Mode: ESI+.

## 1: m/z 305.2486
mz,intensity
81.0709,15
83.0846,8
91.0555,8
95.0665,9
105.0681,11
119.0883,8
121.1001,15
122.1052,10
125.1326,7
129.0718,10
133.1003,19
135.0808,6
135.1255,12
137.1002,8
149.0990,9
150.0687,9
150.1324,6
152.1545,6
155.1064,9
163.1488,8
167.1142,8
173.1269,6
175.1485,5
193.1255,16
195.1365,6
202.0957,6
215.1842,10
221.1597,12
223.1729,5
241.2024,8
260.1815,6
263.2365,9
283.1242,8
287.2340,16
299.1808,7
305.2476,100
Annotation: The ion is C20H33O2+. Eluted at 583 s.

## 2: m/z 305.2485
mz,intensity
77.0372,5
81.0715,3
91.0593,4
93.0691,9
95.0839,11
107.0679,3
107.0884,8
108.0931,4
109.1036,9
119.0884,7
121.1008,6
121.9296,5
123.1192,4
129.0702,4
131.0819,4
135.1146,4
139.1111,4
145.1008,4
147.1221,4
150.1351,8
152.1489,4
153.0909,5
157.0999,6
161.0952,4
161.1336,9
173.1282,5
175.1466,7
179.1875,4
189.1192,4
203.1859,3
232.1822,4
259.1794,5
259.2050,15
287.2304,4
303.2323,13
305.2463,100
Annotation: The ion is C20H33O2+. Eluted at 588 s.

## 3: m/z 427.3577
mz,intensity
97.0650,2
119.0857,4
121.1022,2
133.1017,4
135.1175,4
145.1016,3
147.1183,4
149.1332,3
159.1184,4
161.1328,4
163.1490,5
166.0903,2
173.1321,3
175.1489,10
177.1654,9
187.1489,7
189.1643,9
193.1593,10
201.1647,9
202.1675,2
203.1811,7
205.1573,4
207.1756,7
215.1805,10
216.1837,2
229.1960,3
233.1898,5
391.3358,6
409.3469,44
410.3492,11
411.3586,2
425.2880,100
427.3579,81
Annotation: The ion is C29H47O2+. Eluted at 595 s.

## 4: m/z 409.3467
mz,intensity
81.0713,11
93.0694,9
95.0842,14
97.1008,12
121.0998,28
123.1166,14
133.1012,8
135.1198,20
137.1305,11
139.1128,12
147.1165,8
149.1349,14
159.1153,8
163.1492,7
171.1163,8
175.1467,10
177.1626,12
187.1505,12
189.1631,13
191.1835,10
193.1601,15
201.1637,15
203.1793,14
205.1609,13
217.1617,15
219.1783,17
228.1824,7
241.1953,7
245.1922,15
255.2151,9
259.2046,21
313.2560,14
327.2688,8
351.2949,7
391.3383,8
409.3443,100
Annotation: Ion formula probably C29H45O+. Eluted at 595 s.
Peak formulas, by exact mass: 81.0713 = C6H9+; 93.0694 = C7H9+; 97.1008 = C7H13+; 123.1166 = C9H15+; 133.1012 = C10H13+; 139.1128 = C9H15O+; 147.1165 = C11H15+; 163.1492 = C12H19+; 171.1163 = C13H15+; 189.1631 = C14H21+; 193.1601 = C13H21O+; 201.1637 = C15H21+; 203.1793 = C15H23+; 205.1609 = C14H21O+; 241.1953 = C18H25+ loss of C11H20O; 245.1922 = C17H25O+ loss of C12H20; 259.2046 = C18H27O+ loss of C11H18; 313.2560 = C22H33O+ loss of C7H12; 327.2688 = C23H35O+ loss of C6H10; 391.3383 = C29H43+ loss of H2O; 409.3443 = C29H45O+ precursor

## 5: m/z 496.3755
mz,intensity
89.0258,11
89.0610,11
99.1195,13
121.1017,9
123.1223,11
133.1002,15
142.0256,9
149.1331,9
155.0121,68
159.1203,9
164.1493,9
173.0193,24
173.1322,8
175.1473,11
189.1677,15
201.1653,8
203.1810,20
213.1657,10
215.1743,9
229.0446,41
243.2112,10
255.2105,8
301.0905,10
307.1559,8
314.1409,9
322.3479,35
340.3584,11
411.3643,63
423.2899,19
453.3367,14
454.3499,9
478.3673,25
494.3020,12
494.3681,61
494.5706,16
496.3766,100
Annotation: The ion is C25H55NO6P+. A better scan would help confirm this. Eluted at 585 s.

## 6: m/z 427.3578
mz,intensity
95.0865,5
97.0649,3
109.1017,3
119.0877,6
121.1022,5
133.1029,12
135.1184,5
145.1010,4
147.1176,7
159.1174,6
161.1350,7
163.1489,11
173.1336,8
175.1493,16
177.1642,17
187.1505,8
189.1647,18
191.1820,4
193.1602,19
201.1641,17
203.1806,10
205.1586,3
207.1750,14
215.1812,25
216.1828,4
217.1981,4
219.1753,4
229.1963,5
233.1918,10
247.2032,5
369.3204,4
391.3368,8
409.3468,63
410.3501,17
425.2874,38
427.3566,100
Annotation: Ion C29H47O2+, likely [M+H]+ of C29H46O2; structure open. Eluted at 594 s.
Peak formulas, by exact mass: 95.0865 = C7H11+; 97.0649 = C6H9O+; 109.1017 = C8H13+; 121.1022 = C9H13+; 133.1029 = C10H13+; 135.1184 = C10H15+; 145.1010 = C11H13+; 147.1176 = C11H15+; 159.1174 = C12H15+; 163.1489 = C12H19+; 173.1336 = C13H17+; 175.1493 = C13H19+; 177.1642 = C13H21+; 189.1647 = C14H21+; 193.1602 = C13H21O+; 201.1641 = C15H21+; 203.1806 = C15H23+; 205.1586 = C14H21O+; 207.1750 = C14H23O+; 215.1812 = C16H23+; 219.1753 = C15H23O+; 229.1963 = C17H25+ loss of C12H22O2; 233.1918 = C16H25O+ loss of C13H22O; 391.3368 = C29H43+ loss of 2 H2O; 409.3468 = C29H45O+ loss of H2O; 427.3566 = C29H47O2+ precursor

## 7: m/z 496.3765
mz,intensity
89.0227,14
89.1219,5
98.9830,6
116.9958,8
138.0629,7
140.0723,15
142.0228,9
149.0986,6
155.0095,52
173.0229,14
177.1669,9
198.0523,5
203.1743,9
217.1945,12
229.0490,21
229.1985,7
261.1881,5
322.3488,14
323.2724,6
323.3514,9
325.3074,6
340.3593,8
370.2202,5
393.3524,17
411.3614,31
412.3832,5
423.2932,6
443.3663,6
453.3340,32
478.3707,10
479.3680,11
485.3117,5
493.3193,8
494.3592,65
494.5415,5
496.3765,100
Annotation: Ion formula probably C25H55NO6P+. A better scan would help confirm this. Eluted at 584 s.

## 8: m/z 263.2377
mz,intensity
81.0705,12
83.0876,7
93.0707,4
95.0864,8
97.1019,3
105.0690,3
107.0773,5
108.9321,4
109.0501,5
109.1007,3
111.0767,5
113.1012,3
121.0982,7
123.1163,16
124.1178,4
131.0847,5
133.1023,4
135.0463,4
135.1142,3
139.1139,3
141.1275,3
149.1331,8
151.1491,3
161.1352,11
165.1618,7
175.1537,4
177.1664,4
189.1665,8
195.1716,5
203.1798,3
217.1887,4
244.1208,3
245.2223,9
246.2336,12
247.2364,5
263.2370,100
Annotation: The ion is C18H31O+. May be an in-source fragment. Eluted at 589 s.

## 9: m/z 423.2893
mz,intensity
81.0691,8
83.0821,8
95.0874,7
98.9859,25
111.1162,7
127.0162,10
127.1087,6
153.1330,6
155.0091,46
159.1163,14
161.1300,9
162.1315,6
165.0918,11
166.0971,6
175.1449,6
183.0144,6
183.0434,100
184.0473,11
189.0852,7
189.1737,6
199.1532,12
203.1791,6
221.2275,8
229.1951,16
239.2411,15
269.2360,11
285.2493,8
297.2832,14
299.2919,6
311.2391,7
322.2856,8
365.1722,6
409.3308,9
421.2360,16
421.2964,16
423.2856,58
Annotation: Ion formula probably C21H44O6P+. A better scan would help confirm this. Eluted at 592 s.

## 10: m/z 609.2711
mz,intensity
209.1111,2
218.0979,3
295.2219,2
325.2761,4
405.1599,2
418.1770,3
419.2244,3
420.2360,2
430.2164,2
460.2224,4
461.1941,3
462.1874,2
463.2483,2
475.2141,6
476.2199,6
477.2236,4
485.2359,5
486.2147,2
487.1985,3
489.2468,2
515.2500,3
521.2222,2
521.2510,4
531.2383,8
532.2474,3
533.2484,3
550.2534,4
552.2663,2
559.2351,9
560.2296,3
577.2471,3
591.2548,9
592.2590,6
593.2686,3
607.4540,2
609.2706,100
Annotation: Ion formula probably C35H37N4O6+. Eluted at 593 s.
Peak formulas, by exact mass: 218.0979 = C16H12N+; 418.1770 = C24H24N3O4+ loss of C11H13NO2; 460.2224 = C27H30N3O4+ loss of C8H7NO2; 461.1941 = C28H29O6+ loss of C7H8N4; 462.1874 = C34H24NO+ loss of CH13N3O5; 487.1985 = C27H27N4O5+ loss of C8H10O; 521.2222 = C31H29N4O4+ loss of C4H8O2; 531.2383 = C33H31N4O3+ loss of C2H6O3; 533.2484 = C34H33N2O4+ loss of CH4N2O2; 559.2351 = C34H31N4O4+ loss of CH6O2; 577.2471 = C34H33N4O5+ loss of CH4O; 609.2706 = C35H37N4O6+ precursor

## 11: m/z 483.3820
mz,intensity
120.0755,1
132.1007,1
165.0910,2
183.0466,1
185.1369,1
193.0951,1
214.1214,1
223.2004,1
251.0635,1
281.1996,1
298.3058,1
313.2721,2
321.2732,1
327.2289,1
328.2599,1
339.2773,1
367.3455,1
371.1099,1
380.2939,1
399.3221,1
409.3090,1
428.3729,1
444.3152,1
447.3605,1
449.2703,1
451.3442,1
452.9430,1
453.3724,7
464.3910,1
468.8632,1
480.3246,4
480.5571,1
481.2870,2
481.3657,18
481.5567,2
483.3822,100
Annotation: Ion formula probably C30H52NaO3+. A better scan would help confirm this. Eluted at 593 s.

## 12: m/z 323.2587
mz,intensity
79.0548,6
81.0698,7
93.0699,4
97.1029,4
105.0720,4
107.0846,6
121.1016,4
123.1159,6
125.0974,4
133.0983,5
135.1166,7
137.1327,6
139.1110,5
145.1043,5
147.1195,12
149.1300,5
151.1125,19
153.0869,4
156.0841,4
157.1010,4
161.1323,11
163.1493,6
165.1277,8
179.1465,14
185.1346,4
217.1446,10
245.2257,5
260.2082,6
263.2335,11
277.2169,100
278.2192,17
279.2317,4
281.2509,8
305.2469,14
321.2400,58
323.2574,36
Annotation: A weak lead: FA 20:3;O, C20H34O3, [M+H]+. Eluted at 590 s.
Peak formulas, by exact mass: 79.0548 = C6H7+; 81.0698 = C6H9+; 93.0699 = C7H9+; 107.0846 = C8H11+; 121.1016 = C9H13+; 123.1159 = C9H15+; 125.0974 = C8H13O+ loss of C12H22O2; 135.1166 = C10H15+ loss of C10H20O3; 137.1327 = C10H17+ loss of C10H18O3; 139.1110 = C9H15O+ loss of C11H20O2; 151.1125 = C10H15O+ loss of C10H20O2; 157.1010 = C12H13+ loss of C8H22O3; 161.1323 = C12H17+ loss of C8H18O3; 163.1493 = C12H19+ loss of C8H16O3; 165.1277 = C11H17O+ loss of C9H18O2; 245.2257 = C18H29+ loss of C2H6O3; 277.2169 = C18H29O2+ loss of C2H6O; 305.2469 = C20H33O2+ loss of H2O; 323.2574 = C20H35O3+ precursor

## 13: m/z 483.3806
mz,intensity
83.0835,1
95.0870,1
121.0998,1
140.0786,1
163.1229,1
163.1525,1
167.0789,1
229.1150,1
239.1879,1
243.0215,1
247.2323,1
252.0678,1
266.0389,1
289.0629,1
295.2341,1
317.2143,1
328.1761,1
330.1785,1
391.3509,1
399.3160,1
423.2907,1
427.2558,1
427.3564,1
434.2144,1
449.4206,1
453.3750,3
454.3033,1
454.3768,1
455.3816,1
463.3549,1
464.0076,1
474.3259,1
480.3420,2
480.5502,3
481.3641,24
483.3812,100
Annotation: Ion formula probably C30H52NaO3+. A better scan would help confirm this. Eluted at 594 s.

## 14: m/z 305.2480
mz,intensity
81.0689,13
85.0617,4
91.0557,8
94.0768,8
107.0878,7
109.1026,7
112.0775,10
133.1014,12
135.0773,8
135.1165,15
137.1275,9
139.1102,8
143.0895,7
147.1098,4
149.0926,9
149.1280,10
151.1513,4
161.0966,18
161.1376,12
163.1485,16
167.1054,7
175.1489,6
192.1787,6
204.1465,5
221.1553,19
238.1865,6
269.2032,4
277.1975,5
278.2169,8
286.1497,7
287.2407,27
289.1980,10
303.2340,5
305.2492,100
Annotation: The ion is C20H33O2+. Eluted at 584 s.

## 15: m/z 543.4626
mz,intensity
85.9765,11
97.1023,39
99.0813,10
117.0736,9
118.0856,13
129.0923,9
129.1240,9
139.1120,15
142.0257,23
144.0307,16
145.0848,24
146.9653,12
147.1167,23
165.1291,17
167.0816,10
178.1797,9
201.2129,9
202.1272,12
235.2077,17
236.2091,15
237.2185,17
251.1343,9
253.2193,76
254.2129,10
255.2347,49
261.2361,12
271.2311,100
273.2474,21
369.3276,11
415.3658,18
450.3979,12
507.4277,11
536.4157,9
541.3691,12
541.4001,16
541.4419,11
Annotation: Ion formula probably C32H63O6+. A better scan would help confirm this. Some main peaks are unassigned, so the spectrum may be mixed. Eluted at 594 s.

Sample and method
Sample origin: Mus musculus
Mass spectrometer: maXis
Preparation in this study: Extracts of mouse samples analysed by LC-MS on a maXis qTOF; extraction solvent blanks included.
Title: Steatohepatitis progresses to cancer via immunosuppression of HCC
Tags: HCC, NAFLD, NASH
